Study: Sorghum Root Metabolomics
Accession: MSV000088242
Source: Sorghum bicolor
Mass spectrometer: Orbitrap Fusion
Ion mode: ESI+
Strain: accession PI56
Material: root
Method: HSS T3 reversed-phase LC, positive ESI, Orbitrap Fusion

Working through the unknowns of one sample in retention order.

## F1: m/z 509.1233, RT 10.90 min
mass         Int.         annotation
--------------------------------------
255.0644     48           C15H11O4+
373.0694     12           C22H13O6+
383.0906     39           C24H15O5+
384.0991     35
509.1224     100          C30H21O8+ (precursor)
Which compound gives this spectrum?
Best ion formula, uncertain: C30H21O8+. This ion alone may not settle the call.

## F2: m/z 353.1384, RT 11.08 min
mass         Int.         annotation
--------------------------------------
189.8433     6
230.0849     7
267.0648     100          C16H11O4+ loss of C5H10O
353.1371     7            C21H21O5+ (precursor)
What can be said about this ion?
Best ion formula, uncertain: C21H21O5+.

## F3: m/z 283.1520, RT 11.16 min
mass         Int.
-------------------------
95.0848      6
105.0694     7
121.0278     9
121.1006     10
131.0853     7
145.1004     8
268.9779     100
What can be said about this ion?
By mass alone: 145.1004 C11H13+, 131.0853 C10H11+, 121.1006 C9H13+, 105.0694 C8H9+, 95.0848 C7H11+. No confident formula. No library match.

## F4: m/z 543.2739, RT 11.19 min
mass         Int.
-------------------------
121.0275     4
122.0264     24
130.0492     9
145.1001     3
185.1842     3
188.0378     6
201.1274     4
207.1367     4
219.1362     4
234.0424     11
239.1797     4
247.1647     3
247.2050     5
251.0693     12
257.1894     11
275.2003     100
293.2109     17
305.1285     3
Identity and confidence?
Best ion formula, uncertain: C26H43N2O8S+.

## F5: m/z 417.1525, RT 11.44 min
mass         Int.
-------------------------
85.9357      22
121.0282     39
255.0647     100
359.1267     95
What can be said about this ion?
Ion formula C17H30KO9+; adduct and structure open. This ion alone may not settle the call.

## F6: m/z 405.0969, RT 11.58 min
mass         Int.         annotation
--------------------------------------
121.0278     12           C7H5O2+
146.1011     3
270.0512     5
285.0754     100          C16H13O5+
363.9930     3
Which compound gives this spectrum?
Best ion formula, uncertain: C23H17O7+.

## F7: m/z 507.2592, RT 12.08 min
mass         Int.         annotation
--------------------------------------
121.0278     100          C7H5O2+
122.0311     8
286.8949     5
391.1177     15
405.1036     7
421.1878     6
What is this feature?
Best ion formula, uncertain: C27H39O9+. This ion alone may not settle the call.

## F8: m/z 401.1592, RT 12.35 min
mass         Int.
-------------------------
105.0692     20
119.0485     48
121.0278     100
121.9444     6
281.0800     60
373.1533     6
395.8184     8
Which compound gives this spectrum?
Ranked ion formulas (unconfirmed): C22H25O7+, score 0.88. If right, neutral C22H24O7, [M+H]+. Assuming C22H25O7+: main product ions: 281.0800 C17H13O4+, 121.0278 C7H5O2+, 119.0485 C8H7O+, 105.0692 C8H9+. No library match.

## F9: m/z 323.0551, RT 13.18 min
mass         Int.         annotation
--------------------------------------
189.0046     7
280.0369     12
295.0597     100          C17H11O5+ loss of CO
295.2979     5
What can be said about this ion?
Best ion formula, uncertain: C18H11O6+.

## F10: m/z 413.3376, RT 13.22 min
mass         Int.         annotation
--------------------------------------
110.9258     5
115.0860     100          C5H11N2O+
116.0701     18           C5H10NO2+
130.1550     5
383.2816     5
What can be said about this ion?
Likely formula C23H44N2O4 ([M+H]+, ion C23H45N2O4+). Likely class: Carboxylic acids and derivatives.
Ranked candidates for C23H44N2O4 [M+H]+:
2,5-bis(nonanoylamino)pentanoic acid, CCCCCCCCC(=O)NCCCC(NC(=O)CCCCCCCC)C(=O)O, p=0.26
CCCCCCCC(=O)CCCCCCCCCC(=O)NC(CCCN)C(=O)O (in silico), p=0.03
not listed, p=0.71

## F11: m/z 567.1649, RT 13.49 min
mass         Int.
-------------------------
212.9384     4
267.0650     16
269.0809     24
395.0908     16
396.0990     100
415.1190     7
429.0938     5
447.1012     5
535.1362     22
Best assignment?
Losses from the precursor: CH4O to 535.1362. Ranked ion formulas (unconfirmed): C28H32NaO9S+, score 0.10. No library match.

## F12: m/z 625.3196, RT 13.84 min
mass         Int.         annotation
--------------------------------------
113.0593     18           C6H9O2+
150.0845     5
171.1022     5
211.0936     60           C9H16NaO4+
227.1275     27           C12H19O4+
345.7029     5
415.2313     6            C21H35O8+
437.2143     100          C23H33O8+
604.6735     5
625.3192     61           C30H50NaO12+ (precursor)
Best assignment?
Best ion formula, uncertain: C30H50NaO12+.

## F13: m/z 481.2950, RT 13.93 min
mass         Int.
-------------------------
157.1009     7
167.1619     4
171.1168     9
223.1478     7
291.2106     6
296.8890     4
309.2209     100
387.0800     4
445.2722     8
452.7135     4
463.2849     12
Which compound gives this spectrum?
Best ion formula, uncertain: C30H41O5+.

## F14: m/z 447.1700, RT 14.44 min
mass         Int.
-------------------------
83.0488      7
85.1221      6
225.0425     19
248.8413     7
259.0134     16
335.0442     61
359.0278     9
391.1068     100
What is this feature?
By mass alone: 83.0488 C5H7O+. Ranked ion formulas (unconfirmed): C29H23N2O3+, score 0.10. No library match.

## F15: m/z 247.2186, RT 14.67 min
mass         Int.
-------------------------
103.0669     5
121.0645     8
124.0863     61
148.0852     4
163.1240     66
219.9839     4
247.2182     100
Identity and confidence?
Best ion formula, uncertain: C14H32OP+.

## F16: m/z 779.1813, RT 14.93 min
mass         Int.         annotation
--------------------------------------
101.0225     3
113.0593     2
119.0482     37           C8H7O+
135.0432     15           C8H7O2+
137.0588     3
153.0537     21           C8H9O3+
163.0380     6            C9H7O3+
181.0484     14           C9H9O4+
205.0486     4
271.0236     3
347.0548     2
361.0692     6            C21H13O6+
363.0864     6
365.0644     3
379.0814     5
381.0981     4
389.0648     16           C22H13O7+
407.0748     22           C22H15O8+
437.1022     2
455.1104     8            C27H19O7+
465.0923     4
469.1263     8            C28H21O7+
473.1199     3
479.1122     7
482.1015     3
483.1064     8            C28H19O8+
487.1349     5
497.1212     20           C29H21O8+
500.1030     3
501.1163     4            C28H21O9+
507.1058     10           C30H19O8+
515.1310     8            C29H23O9+
525.1164     40           C30H21O9+
543.1280     16
643.1430     100          C34H27O13+
661.1506     5            C34H29O14+
What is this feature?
Best ion formula, uncertain: C38H35O18+.
Ranked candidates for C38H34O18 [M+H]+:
Penicixanthone F, CC12Oc3ccc(-c4ccc5c(c4O)C(O)=C4C(=O)C6OC6(C)C(OC(=O)CCC(=O)O)C4(C)O5)c(O)c3C(O)=C1C(=O)C1OC1(C)C2OC(=O)CCC(=O)O, p=0.19
Cryptosporioptide B, CCC(C(=O)O)C(=O)OC1C2(C)Oc3ccc(-c4ccc5c(c4O)C(O)=C4C(=O)C6OC6(C)C(OC(=O)CC(=O)O)C4(C)O5)c(O)c3C(O)=C2C(=O)C2OC21C, p=0.06
Cryptosporioptide, COC(=O)CC(=O)OC1C2(C)Oc3ccc(-c4ccc5c(c4O)C(O)=C4C(=O)C6OC6(C)C(OC(=O)CC(=O)OC)C4(C)O5)c(O)c3C(O)=C2C(=O)C2OC21C, p=0.04
not listed, p=0.71
